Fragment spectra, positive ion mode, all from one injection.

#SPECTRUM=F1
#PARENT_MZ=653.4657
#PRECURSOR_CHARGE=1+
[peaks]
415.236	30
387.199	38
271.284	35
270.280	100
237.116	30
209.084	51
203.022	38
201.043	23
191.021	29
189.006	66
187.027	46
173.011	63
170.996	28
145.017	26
Unassigned. Observed at 18.0 min. CE 32.

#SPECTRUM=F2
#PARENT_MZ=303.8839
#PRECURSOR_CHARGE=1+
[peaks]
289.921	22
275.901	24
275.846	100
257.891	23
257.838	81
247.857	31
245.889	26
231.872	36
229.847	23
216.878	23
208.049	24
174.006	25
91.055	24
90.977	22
Reads as inorganic or metal-containing ion. Estimated probability 0.80. The spectrum may be mixed. Observed at 19.5 min. CE 32.

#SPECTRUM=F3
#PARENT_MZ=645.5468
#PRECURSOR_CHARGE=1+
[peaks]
342.309	75
341.305	76 (C21H41O3+)
288.240	81
287.237	100 (C20H31O+)
270.230	45
269.227	53 (C20H29+)
204.183	27
203.180	53 (C15H23+)
189.165	27 (C14H21+)
133.102	32 (C10H13+)
119.086	32 (C9H11+)
95.086	29 (C7H11+)
81.070	27 (C6H9+)
57.070	26 (C4H9+)
C41H73O5+; most likely C41H72O5 as [M+H]+. No structure assigned. Class: Glycerolipids. Estimated probability 0.90. Observed at 17.0 min. CE 32.

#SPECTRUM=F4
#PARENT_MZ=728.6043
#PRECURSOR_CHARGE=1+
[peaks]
548.548	14
302.806	11
264.270	15
254.249	15 (C16H32NO+)
236.238	100 (C16H30N+)
81.070	12 (C6H9+)
C42H82NO8+; most likely C42H81NO8 as [M+H]+. No structure assigned. Class: Sphingolipids. Estimated probability 0.94. Observed at 18.3 min. CE 32.

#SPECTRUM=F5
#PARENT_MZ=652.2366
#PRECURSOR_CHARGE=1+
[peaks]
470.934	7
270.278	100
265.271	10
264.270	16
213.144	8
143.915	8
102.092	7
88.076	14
Low-mass fragments fit 102.092 C5H12NO+, 88.076 C4H10NO+. Observed at 17.5 min. CE 32.

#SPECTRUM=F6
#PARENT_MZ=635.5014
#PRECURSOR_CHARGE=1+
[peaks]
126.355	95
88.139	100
The ion is C37H72KO5+. Another ion of the same compound would help confirm this. Observed at 17.9 min. CE 32.

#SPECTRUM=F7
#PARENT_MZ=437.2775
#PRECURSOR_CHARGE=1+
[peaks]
427.800	31
409.819	28
359.209	82 (C17H32N2O4P+ (C3H10O2 lost))
341.198	53 (C17H30N2O3P+ (C3H12O3 lost))
184.073	100 (C5H15NO4P+)
86.095	32
A weak lead: SM 15:1;O2, C20H41N2O6P, [M+H]+. Estimated probability 0.50. The spectrum may be mixed. Observed at 17.0 min. CE 32.

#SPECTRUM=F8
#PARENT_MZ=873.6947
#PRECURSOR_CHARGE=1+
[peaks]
873.697	100 (precursor)
619.472	6
595.473	4 (C39H63O4+)
593.453	10 (C37H62NaO4+)
573.488	4 (C37H65O4+)
571.479	6
199.950	4
97.072	3
95.086	6 (C7H11+)
93.070	4 (C7H9+)
83.086	4 (C6H11+)
81.070	7 (C6H9+)
69.070	4 (C5H9+)
67.055	6 (C5H7+)
Tentative composition C55H94NaO6+. Observed at 18.9 min. CE 32.

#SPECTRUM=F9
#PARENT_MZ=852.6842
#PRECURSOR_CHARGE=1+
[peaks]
793.627	7
792.625	7 (C47H87NO6P+ (C3H8O lost))
669.635	8 (C49H81+)
668.633	10 (C45H82NO2+)
184.102	3
184.074	100 (C5H15NO4P+)
146.982	8
125.000	7 (C2H6O4P+)
86.097	16 (C5H12N+)
A weak lead: PC O-42:4, C50H94NO7P, [M+H]+. Estimated probability 0.66. Observed at 18.5 min. CE 32.

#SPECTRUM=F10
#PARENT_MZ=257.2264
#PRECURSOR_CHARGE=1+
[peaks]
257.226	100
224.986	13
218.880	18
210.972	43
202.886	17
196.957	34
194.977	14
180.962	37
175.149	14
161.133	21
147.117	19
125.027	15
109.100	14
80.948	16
Tentative composition C19H29+. The call may need more than this one scan. The spectrum may be mixed. Observed at 18.5 min. CE 32.

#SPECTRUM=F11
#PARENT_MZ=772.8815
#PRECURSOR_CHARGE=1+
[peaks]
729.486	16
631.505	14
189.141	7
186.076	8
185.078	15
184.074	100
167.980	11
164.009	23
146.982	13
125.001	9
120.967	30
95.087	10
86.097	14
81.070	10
Low-mass fragments fit 86.097 C5H12N+, 81.070 C6H9+. Observed at 18.7 min. CE 32.

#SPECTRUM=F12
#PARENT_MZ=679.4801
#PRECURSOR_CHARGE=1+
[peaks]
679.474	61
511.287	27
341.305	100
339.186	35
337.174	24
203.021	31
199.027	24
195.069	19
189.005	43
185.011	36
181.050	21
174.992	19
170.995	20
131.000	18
No annotation. Observed at 18.2 min. CE 32.

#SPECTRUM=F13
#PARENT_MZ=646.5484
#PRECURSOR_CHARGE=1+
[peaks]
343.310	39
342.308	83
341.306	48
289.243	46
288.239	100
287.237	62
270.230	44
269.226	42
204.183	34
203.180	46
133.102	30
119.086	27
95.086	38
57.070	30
The ion is C41H73O5+. Class: Glycerolipids. What was isolated is the M+1 isotope of that ion. Estimated probability 0.91. The spectrum may be mixed. Observed at 17.0 min. CE 32.

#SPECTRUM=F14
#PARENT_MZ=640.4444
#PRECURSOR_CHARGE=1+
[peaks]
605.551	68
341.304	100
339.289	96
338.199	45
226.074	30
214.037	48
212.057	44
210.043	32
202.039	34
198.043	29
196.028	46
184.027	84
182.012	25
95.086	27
Low-mass fragments fit 95.086 C7H11+. Observed at 18.2 min. CE 32.

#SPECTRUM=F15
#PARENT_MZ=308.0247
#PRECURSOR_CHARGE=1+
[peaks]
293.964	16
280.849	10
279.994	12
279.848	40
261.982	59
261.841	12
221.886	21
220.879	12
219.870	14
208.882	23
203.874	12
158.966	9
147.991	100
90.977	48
Reads as inorganic or metal-containing ion. Estimated probability 0.80. Observed at 19.3 min. CE 32.

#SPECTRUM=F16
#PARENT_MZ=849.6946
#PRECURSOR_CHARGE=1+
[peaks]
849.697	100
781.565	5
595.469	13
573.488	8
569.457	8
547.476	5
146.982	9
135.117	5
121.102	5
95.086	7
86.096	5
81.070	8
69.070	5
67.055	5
Low-mass fragments fit 135.117 C10H15+, 86.096 C5H12N+, 81.070 C6H9+, 69.070 C5H9+, 67.055 C5H7+. Observed at 18.2 min. CE 32.

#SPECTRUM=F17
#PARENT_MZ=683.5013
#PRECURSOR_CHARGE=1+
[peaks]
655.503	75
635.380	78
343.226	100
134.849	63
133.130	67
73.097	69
The ion is C41H72KO5+. Another ion of the same compound would help confirm this. Observed at 17.0 min. CE 32.

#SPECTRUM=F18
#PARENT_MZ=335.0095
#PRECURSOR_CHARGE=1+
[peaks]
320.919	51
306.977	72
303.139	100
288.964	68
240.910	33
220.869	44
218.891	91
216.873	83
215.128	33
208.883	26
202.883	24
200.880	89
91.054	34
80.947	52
Reads as inorganic or metal-containing ion. Estimated probability 0.80. The spectrum may be mixed. Observed at 19.4 min. CE 32.

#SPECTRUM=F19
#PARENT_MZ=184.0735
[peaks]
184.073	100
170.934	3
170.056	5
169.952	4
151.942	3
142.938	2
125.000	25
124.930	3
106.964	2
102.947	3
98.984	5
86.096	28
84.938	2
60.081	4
Losses from the precursor: C3H9N to 125.000, H3PO4 to 86.096. Low-mass fragments fit 170.056 C6H8N3O3+, 86.096 C5H12N+, 60.081 C3H10N+. Observed at 18.0 min. CE 32.

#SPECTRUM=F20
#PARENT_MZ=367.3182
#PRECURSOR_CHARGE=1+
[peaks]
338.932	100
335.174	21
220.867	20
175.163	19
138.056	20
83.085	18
Low-mass fragments fit 138.056 C7H8NO2+, 83.085 C6H11+. Observed at 17.0 min. CE 32.

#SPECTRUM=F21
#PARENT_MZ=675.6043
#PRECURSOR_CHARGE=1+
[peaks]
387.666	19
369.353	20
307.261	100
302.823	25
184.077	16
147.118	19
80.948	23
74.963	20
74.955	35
Tentatively CCCCCCCCCCCCCCCCCC(=O)OC1CCC2(C)C(=CCC3C2CCC2(C)C(C(C)CCCC(C)C)CCC32)C1 or a related isomer (C45H80O2, [M+Na]+). Observed at 19.3 min. CE 32.

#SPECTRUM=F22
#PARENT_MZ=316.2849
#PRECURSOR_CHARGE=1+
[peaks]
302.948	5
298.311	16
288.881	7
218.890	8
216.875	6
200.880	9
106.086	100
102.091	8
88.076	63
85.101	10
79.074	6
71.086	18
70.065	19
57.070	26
Low-mass fragments fit 106.086 C4H12NO2+, 102.091 C5H12NO+, 88.076 C4H10NO+, 85.101 C6H13+, 71.086 C5H11+, 70.065 C4H8N+, 57.070 C4H9+. The spectrum may be mixed. Observed at 19.0 min. CE 32.

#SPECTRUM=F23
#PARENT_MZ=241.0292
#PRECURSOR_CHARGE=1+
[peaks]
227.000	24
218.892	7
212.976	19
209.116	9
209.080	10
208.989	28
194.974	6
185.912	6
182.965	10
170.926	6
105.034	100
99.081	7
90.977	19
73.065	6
Not annotated. The spectrum may be mixed. Observed at 17.7 min. CE 32.

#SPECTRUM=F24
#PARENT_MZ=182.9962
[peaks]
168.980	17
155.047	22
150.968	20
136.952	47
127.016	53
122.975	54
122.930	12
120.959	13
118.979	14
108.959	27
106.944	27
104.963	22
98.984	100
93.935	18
Reads as inorganic or metal-containing ion. Estimated probability 0.65. The spectrum may be mixed. Observed at 19.5 min. CE 32.

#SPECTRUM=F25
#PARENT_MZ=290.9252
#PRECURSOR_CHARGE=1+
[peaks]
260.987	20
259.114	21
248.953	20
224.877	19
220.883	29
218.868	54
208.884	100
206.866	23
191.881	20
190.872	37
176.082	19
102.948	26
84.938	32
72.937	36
Reads as inorganic or metal-containing ion. Estimated probability 0.80. The spectrum may be mixed. Observed at 19.5 min. CE 32.

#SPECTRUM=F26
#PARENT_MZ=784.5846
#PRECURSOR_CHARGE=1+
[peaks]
784.579	23 (precursor)
725.493	19
601.516	21 (C37H70NaO4+)
600.558	8 (C36H74NO5+)
579.530	14
302.785	9
184.074	63
147.006	9
146.982	100 (C2H5NaO4P+)
146.957	8
95.085	9 (C7H11+)
86.096	37 (C5H12N+)
85.101	8 (C6H13+)
57.070	9 (C4H9+)
The ion is C42H84NNaO8P+. Class: Glycerophospholipids. Estimated probability 0.95. Observed at 19.2 min. CE 32.

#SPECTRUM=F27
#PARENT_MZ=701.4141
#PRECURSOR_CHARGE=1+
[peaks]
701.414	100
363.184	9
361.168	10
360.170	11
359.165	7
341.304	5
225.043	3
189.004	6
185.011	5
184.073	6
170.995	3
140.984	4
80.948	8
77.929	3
Unassigned. Observed at 17.1 min. CE 32.

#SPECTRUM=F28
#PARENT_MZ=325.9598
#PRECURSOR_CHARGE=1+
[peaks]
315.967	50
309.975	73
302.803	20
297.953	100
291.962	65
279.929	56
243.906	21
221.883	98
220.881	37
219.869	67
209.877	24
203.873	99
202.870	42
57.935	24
Reads as inorganic or metal-containing ion. Estimated probability 0.65. The spectrum may be mixed. Observed at 18.2 min. CE 32.

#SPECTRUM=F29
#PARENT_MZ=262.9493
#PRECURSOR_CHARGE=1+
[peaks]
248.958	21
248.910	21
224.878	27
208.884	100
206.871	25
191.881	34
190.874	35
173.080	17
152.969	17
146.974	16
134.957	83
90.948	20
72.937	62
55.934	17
Reads as inorganic or metal-containing ion. Estimated probability 0.65. The spectrum may be mixed. Observed at 19.4 min. CE 32.

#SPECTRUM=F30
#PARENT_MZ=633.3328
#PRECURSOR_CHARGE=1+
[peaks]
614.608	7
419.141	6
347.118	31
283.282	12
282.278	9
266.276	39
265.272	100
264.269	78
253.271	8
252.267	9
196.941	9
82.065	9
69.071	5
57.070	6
Low-mass fragments fit 82.065 C5H8N+, 57.070 C4H9+. Observed at 17.7 min. CE 32.

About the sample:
Acquired on: Thermo Q Exactive HF-X Orbitrap
Preparation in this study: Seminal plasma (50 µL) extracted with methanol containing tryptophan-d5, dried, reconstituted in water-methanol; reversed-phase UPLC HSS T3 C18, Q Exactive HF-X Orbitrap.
Run type: pooled QC
This injection: chromatography: Reversed phase; Acquity UPLC HSS T3 C18 (100 x 2.1mm, 1.8um); material: Seminal plasma
Dataset: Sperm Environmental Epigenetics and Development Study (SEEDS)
